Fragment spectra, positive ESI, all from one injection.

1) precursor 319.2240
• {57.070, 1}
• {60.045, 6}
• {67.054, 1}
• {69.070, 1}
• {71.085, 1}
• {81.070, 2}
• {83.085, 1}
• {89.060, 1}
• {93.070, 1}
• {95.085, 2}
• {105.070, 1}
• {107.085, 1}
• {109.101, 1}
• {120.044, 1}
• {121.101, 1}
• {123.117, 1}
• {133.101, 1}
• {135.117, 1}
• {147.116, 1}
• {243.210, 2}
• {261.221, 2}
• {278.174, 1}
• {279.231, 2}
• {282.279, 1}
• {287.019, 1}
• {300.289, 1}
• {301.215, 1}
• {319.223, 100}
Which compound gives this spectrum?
Ion formula C18H32NaO3+; adduct and structure open. This ion alone may not settle the call. tR 390 s.
Peak formulas, by exact mass: m/z 57.070 C4H9+; m/z 67.054 C5H7+; m/z 69.070 C5H9+; m/z 71.085 C5H11+; m/z 81.070 C6H9+; m/z 83.085 C6H11+; m/z 93.070 C7H9+; m/z 95.085 C7H11+; m/z 105.070 C8H9+; m/z 107.085 C8H11+; m/z 109.101 C8H13+; m/z 123.117 C9H15+; m/z 133.101 C10H13+; m/z 135.117 C10H15+; m/z 147.116 C11H15+; m/z 243.210 C18H27+ (H5NaO3 lost); m/z 261.221 C18H29O+ (H3NaO2 lost); m/z 279.231 C18H31O2+ (HNaO lost); m/z 319.223 C18H32NaO3+ (precursor)

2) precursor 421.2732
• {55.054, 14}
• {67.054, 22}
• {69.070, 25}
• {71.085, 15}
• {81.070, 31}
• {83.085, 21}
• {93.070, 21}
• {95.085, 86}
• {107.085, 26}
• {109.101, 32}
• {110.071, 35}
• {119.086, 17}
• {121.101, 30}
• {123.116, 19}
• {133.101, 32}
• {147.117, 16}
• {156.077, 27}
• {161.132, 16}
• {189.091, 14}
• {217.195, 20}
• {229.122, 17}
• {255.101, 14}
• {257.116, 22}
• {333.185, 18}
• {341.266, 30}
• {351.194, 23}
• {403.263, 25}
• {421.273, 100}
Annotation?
Ion formula C28H37O3+; adduct and structure open. A better scan would help confirm this. tR 388 s.
Peak formulas, by exact mass: m/z 55.054 C4H7+; m/z 67.054 C5H7+; m/z 69.070 C5H9+; m/z 71.085 C5H11+; m/z 81.070 C6H9+; m/z 83.085 C6H11+; m/z 93.070 C7H9+; m/z 95.085 C7H11+; m/z 107.085 C8H11+; m/z 109.101 C8H13+; m/z 119.086 C9H11+; m/z 123.116 C9H15+; m/z 133.101 C10H13+; m/z 147.117 C11H15+; m/z 161.132 C12H17+; m/z 189.091 C12H13O2+; m/z 217.195 C16H25+; m/z 229.122 C15H17O2+; m/z 255.101 C16H15O3+; m/z 257.116 C16H17O3+; m/z 333.185 C23H25O2+ (C5H12O lost); m/z 351.194 C23H27O3+ (C5H10 lost); m/z 403.263 C28H35O2+ (H2O lost); m/z 421.273 C28H37O3+ (precursor)

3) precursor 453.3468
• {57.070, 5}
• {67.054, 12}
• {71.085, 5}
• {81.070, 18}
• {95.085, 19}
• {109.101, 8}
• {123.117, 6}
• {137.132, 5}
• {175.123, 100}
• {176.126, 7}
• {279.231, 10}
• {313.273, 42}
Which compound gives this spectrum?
Ion formula probably C29H45N2O2+. A better scan would help confirm this. tR 378 s.
Peak formulas, by exact mass: m/z 57.070 C4H9+; m/z 67.054 C5H7+; m/z 71.085 C5H11+; m/z 81.070 C6H9+; m/z 95.085 C7H11+; m/z 109.101 C8H13+; m/z 123.117 C9H15+; m/z 137.132 C10H17+; m/z 175.123 C11H15N2+; m/z 279.231 C18H31O2+

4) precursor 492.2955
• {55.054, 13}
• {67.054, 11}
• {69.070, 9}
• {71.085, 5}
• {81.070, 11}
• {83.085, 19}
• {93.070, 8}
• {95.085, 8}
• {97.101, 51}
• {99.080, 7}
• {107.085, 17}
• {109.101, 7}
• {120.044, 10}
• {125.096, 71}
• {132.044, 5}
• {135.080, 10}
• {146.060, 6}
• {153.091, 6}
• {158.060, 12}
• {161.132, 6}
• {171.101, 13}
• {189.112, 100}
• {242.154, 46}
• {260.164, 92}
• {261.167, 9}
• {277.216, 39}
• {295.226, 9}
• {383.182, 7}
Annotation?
Ion formula probably C27H42NO7+. This ion alone may not settle the call. tR 390 s.
Peak formulas, by exact mass: m/z 55.054 C4H7+; m/z 67.054 C5H7+; m/z 69.070 C5H9+; m/z 71.085 C5H11+; m/z 81.070 C6H9+; m/z 83.085 C6H11+; m/z 93.070 C7H9+; m/z 95.085 C7H11+; m/z 97.101 C7H13+; m/z 99.080 C6H11O+; m/z 107.085 C8H11+; m/z 109.101 C8H13+; m/z 120.044 C7H6NO+; m/z 125.096 C8H13O+; m/z 132.044 C8H6NO+; m/z 135.080 C9H11O+; m/z 146.060 C9H8NO+; m/z 153.091 C9H13O2+; m/z 158.060 C10H8NO+; m/z 161.132 C12H17+; m/z 171.101 C9H15O3+; m/z 189.112 C9H17O4+; m/z 242.154 C16H20NO+; m/z 260.164 C16H22NO2+; m/z 277.216 C18H29O2+; m/z 295.226 C18H31O3+

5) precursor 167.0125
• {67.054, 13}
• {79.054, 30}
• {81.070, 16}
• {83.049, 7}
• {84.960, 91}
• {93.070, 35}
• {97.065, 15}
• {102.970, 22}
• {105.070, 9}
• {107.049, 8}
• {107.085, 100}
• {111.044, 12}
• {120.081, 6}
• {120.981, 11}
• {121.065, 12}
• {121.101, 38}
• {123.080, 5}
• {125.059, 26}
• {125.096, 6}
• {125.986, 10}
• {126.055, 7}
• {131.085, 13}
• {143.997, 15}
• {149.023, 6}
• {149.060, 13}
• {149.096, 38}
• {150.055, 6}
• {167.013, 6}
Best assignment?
Reads as inorganic or metal-containing ion. A better scan would help confirm this. tR 387 s.

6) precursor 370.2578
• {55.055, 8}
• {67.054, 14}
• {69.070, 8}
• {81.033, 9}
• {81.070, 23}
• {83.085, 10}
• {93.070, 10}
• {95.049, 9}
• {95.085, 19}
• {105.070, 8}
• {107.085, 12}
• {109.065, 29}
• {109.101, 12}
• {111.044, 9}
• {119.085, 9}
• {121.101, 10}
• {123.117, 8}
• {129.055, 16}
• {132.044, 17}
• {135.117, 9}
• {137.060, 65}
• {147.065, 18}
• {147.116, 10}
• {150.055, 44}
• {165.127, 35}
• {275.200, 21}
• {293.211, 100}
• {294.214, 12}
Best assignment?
Ion formula probably C20H36NO5+. tR 391 s.
Peak formulas, by exact mass: m/z 55.055 C4H7+; m/z 67.054 C5H7+; m/z 69.070 C5H9+; m/z 81.033 C5H5O+; m/z 81.070 C6H9+; m/z 83.085 C6H11+; m/z 93.070 C7H9+; m/z 95.049 C6H7O+; m/z 95.085 C7H11+; m/z 105.070 C8H9+; m/z 107.085 C8H11+; m/z 109.065 C7H9O+; m/z 109.101 C8H13+; m/z 111.044 C6H7O2+; m/z 119.085 C9H11+; m/z 123.117 C9H15+; m/z 129.055 C6H9O3+; m/z 135.117 C10H15+; m/z 137.060 C8H9O2+; m/z 147.065 C6H11O4+; m/z 147.116 C11H15+; m/z 150.055 C8H8NO2+; m/z 165.127 C11H17O+; m/z 275.200 C18H27O2+ (C2H9NO3 lost); m/z 293.211 C18H29O3+ (C2H7NO2 lost)

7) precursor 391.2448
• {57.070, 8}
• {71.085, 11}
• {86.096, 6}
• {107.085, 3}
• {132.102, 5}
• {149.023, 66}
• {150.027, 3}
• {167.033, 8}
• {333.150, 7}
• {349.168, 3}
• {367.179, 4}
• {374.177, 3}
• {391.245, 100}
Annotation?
C21H36NaO5+; most likely C21H36O5 as [M+Na]+. No structure assigned. A better scan would help confirm this. tR 382 s.
Peak formulas, by exact mass: m/z 57.070 C4H9+; m/z 71.085 C5H11+; m/z 107.085 C8H11+; m/z 149.023 C8H5O3+; m/z 167.033 C8H7O4+; m/z 391.245 C21H36NaO5+ (precursor)

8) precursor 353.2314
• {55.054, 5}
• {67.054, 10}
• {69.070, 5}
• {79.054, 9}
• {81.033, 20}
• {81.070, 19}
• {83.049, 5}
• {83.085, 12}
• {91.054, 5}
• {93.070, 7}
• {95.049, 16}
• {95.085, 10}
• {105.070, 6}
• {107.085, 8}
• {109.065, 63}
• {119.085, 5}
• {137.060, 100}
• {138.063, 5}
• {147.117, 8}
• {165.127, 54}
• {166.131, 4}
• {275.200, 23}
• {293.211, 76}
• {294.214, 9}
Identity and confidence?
C20H33O5+; most likely C20H32O5 as [M+H]+. No structure assigned. tR 389 s.
Peak formulas, by exact mass: m/z 55.054 C4H7+; m/z 67.054 C5H7+; m/z 69.070 C5H9+; m/z 79.054 C6H7+; m/z 81.033 C5H5O+; m/z 81.070 C6H9+; m/z 83.049 C5H7O+; m/z 83.085 C6H11+; m/z 91.054 C7H7+; m/z 93.070 C7H9+; m/z 95.049 C6H7O+; m/z 95.085 C7H11+; m/z 105.070 C8H9+; m/z 107.085 C8H11+; m/z 109.065 C7H9O+; m/z 119.085 C9H11+; m/z 137.060 C8H9O2+; m/z 147.117 C11H15+; m/z 165.127 C11H17O+; m/z 275.200 C18H27O2+ (C2H6O3 lost); m/z 293.211 C18H29O3+ (C2H4O2 lost)

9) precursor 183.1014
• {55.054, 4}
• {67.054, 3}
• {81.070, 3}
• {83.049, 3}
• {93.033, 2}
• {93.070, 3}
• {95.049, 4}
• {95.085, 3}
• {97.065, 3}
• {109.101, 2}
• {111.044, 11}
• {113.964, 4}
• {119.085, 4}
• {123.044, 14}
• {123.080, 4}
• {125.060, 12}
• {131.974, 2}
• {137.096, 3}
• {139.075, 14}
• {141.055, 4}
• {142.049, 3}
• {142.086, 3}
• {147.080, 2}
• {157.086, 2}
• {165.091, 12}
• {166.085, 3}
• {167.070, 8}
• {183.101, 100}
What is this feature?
C10H15O3+; most likely C10H14O3 as [M+H]+. No structure assigned. tR 378 s.
Peak formulas, by exact mass: m/z 55.054 C4H7+; m/z 67.054 C5H7+; m/z 81.070 C6H9+; m/z 83.049 C5H7O+; m/z 93.033 C6H5O+ (C4H10O2 lost); m/z 93.070 C7H9+ (C3H6O3 lost); m/z 95.049 C6H7O+ (C4H8O2 lost); m/z 95.085 C7H11+ (C3H4O3 lost); m/z 97.065 C6H9O+ (C4H6O2 lost); m/z 109.101 C8H13+ (C2H2O3 lost); m/z 111.044 C6H7O2+ (C4H8O lost); m/z 119.085 C9H11+ (CH2O2 + H2O lost); m/z 123.044 C7H7O2+ (C3H8O lost); m/z 123.080 C8H11O+ (C2H4O2 lost); m/z 125.060 C7H9O2+ (C3H6O lost); m/z 137.096 C9H13O+ (CH2O2 lost); m/z 139.075 C8H11O2+ (C2H4O lost); m/z 141.055 C7H9O3+ (C3H6 lost); m/z 147.080 C10H11O+ (2 H2O lost); m/z 157.086 C8H13O3+ (C2H2 lost); m/z 165.091 C10H13O2+ (H2O lost); m/z 167.070 C9H11O3+ (CH4 lost); m/z 183.101 C10H15O3+ (precursor)

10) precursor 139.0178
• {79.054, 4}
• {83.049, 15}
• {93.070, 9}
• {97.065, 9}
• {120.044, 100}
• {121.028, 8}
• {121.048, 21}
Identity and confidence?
Likely calcium adduct ion: CaC4H7N2O+. A better scan would help confirm this. tR 385 s.

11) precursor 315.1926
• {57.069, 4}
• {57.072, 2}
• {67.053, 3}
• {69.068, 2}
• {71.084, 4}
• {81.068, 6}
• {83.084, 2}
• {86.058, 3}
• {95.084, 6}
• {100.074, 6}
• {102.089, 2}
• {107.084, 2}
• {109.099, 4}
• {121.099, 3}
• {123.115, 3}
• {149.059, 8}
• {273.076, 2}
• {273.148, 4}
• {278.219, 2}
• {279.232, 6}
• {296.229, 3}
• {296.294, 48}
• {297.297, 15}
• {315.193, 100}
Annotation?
Ion formula probably C18H28NaO3+. A better scan would help confirm this. tR 385 s.

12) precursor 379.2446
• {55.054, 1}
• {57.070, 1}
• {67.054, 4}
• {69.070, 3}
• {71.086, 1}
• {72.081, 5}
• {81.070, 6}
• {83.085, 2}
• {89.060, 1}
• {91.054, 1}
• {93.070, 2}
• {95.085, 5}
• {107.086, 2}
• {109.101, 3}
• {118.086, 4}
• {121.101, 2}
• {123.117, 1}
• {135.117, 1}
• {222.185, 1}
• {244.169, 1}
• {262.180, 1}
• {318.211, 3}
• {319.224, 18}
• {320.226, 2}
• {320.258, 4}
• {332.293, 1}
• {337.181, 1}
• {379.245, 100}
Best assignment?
C20H36NaO5+; most likely C20H36O5 as [M+Na]+. No structure assigned. A better scan would help confirm this. tR 391 s.
Peak formulas, by exact mass: m/z 55.054 C4H7+; m/z 57.070 C4H9+; m/z 67.054 C5H7+; m/z 69.070 C5H9+; m/z 71.086 C5H11+; m/z 81.070 C6H9+; m/z 83.085 C6H11+; m/z 91.054 C7H7+; m/z 93.070 C7H9+; m/z 95.085 C7H11+; m/z 107.086 C8H11+; m/z 109.101 C8H13+; m/z 123.117 C9H15+; m/z 135.117 C10H15+; m/z 319.224 C18H32NaO3+ (C2H4O2 lost); m/z 379.245 C20H36NaO5+ (precursor)

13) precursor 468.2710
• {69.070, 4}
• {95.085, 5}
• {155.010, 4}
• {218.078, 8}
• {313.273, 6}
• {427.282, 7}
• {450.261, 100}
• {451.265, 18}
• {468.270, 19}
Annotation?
C26H39NNaO5+; most likely C26H39NO5 as [M+Na]+. No structure assigned. tR 386 s.
Peak formulas, by exact mass: m/z 69.070 C5H9+; m/z 95.085 C7H11+; m/z 218.078 C10H13NNaO3+; m/z 450.261 C26H37NNaO4+ (H2O lost); m/z 468.270 C26H39NNaO5+ (precursor)

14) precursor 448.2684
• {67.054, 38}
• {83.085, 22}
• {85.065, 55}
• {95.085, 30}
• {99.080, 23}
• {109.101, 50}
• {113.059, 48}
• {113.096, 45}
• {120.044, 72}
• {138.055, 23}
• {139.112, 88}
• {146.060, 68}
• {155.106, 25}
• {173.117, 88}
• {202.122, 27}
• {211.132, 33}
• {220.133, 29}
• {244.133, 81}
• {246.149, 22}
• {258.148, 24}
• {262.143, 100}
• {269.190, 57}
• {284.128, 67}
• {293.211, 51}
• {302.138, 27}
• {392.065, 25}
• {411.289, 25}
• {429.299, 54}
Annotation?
Ion formula probably C25H38NO6+. tR 388 s.
Peak formulas, by exact mass: m/z 67.054 C5H7+; m/z 83.085 C6H11+; m/z 85.065 C5H9O+; m/z 95.085 C7H11+; m/z 99.080 C6H11O+; m/z 109.101 C8H13+; m/z 113.059 C6H9O2+; m/z 113.096 C7H13O+; m/z 120.044 C7H6NO+; m/z 138.055 C7H8NO2+; m/z 139.112 C9H15O+; m/z 146.060 C9H8NO+; m/z 155.106 C9H15O2+; m/z 173.117 C9H17O3+; m/z 202.122 C13H16NO+; m/z 211.132 C12H19O3+; m/z 220.133 C13H18NO2+; m/z 244.133 C15H18NO2+; m/z 246.149 C15H20NO2+; m/z 258.148 C16H20NO2+; m/z 262.143 C15H20NO3+; m/z 269.190 C19H25O+; m/z 293.211 C18H29O3+; m/z 302.138 C17H20NO4+

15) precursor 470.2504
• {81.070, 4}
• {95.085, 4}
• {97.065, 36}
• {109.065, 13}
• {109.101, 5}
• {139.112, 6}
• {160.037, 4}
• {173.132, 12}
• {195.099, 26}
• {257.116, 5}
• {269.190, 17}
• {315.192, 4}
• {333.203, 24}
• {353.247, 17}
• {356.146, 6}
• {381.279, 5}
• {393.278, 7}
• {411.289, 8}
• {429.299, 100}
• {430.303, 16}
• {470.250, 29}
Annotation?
Ion formula probably C25H37NNaO6+. This ion alone may not settle the call. tR 378 s.
Peak formulas, by exact mass: m/z 81.070 C6H9+; m/z 95.085 C7H11+; m/z 97.065 C6H9O+; m/z 109.065 C7H9O+; m/z 109.101 C8H13+; m/z 139.112 C9H15O+; m/z 160.037 C7H7NNaO2+; m/z 173.132 C13H17+; m/z 195.099 C9H16NaO3+; m/z 269.190 C19H25O+; m/z 315.192 C18H28NaO3+; m/z 333.203 C18H30NaO4+; m/z 353.247 C24H33O2+; m/z 356.146 C18H23NNaO5+; m/z 470.250 C25H37NNaO6+ (precursor)

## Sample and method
Sample origin: Alternaria
Acquired on: Q Exactive
Preparation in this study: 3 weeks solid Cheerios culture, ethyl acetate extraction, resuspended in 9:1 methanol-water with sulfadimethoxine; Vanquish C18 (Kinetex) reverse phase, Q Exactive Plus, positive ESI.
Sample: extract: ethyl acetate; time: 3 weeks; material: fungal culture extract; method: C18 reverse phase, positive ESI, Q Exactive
Title: Chemical and Genetic Fungal Diversity
